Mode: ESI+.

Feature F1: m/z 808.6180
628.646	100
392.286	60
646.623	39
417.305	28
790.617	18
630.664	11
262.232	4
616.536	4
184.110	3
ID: Tentative composition C47H87NO7P+. It comes off at 61.6 min.

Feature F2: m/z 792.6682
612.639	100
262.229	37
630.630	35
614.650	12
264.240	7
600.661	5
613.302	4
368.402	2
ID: Composition C48H90NO7+; not identified further. This scan alone may not settle the call. It comes off at 61.6 min.

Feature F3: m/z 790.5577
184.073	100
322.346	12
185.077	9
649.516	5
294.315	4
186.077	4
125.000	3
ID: Likely formula C42H80NO10P ([M+H]+, ion C42H81NO10P+). This scan alone may not settle the call. (p = 0.76). It comes off at 62.2 min.
Fragment ions: 184.073 = C5H15NO4P+; 322.346 = C22H44N+; 649.516 = C36H74O7P+

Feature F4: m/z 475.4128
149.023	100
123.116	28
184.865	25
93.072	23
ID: Tentative composition C31H55O3+. It comes off at 61.9 min.

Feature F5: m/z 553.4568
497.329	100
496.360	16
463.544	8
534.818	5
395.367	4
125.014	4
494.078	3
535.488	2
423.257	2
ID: Tentative composition C35H62NaO3+. This ion alone may not settle the call. It comes off at 62.0 min.

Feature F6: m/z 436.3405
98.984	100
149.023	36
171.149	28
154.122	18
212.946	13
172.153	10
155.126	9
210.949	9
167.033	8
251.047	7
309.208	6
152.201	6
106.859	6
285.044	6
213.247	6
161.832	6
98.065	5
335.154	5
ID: Tentative composition C26H46NO4+. This scan alone may not settle the call. It comes off at 61.7 min.

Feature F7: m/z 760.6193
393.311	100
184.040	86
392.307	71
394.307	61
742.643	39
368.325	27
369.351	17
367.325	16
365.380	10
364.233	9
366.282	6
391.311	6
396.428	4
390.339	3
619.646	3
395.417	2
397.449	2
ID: Tentative composition C43H87NO7P+. (p = 0.66). It comes off at 62.3 min.
Fragment ions: 369.351 = C27H45+; 393.311 = C21H46O4P+; 394.307 = C20H45NO4P+

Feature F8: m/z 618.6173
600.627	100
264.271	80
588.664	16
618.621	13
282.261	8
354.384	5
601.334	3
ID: Composition C41H80NO2+; not identified further. This scan alone may not settle the call. Some main peaks are unassigned, so the spectrum may be mixed. It comes off at 62.2 min.

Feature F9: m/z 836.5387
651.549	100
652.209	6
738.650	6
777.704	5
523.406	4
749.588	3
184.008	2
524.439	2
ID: Lipid PS 40:6 (C46H78NO10P, [M+H]+); chains and positions are not fixed. This scan alone may not settle the call. (p = 0.92). It comes off at 62.0 min.

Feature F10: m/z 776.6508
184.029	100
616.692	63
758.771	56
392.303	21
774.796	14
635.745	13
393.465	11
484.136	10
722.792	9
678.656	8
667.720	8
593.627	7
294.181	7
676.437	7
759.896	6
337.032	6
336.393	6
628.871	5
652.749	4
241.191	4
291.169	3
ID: Tentative composition C44H91NO7P+. This scan alone may not settle the call. It comes off at 61.9 min.

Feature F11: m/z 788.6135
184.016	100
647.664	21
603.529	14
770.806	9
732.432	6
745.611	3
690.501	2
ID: A weak lead: PC 36:1, C44H86NO8P, [M+H]+. This scan alone may not settle the call. (p = 0.66). It comes off at 62.4 min.
Fragment ions: 184.016 = C7H7NO3P+

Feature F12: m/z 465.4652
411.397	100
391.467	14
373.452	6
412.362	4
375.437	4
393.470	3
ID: Tentative composition C31H61O2+. This ion alone may not settle the call. Some main peaks are unassigned, so the spectrum may be mixed. It comes off at 62.4 min.

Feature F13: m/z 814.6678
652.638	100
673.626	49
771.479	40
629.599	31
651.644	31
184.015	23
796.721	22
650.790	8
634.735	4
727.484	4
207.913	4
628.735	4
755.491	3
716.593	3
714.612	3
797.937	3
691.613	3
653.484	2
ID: Tentative composition C47H93NO7P+. It comes off at 61.8 min.
Fragment ions: 184.015 = C7H7NO3P+; 651.644 = C46H83O+; 652.638 = C45H82NO+; 673.626 = C41H86O4P+

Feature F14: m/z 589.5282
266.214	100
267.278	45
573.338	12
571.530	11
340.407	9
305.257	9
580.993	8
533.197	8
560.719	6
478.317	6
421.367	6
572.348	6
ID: Tentative composition C37H69N2O3+. This ion alone may not settle the call. It comes off at 61.9 min.

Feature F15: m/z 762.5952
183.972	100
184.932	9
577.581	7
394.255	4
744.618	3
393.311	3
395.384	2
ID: Tentative composition C42H85NO8P+. This scan alone may not settle the call. It comes off at 62.2 min.

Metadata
Organism or sample type: Mus musculus
MS platform: LTQ Orbitrap Velos
This injection: treatment: West Nile virus E218A mutant; strain: C57BL/6J; time: 1 days; material: brain cortex; extract: MPLEx chloroform/methanol, lipid phase; method: LC-MS/MS lipidomics, positive mode, C18 150 mm
Data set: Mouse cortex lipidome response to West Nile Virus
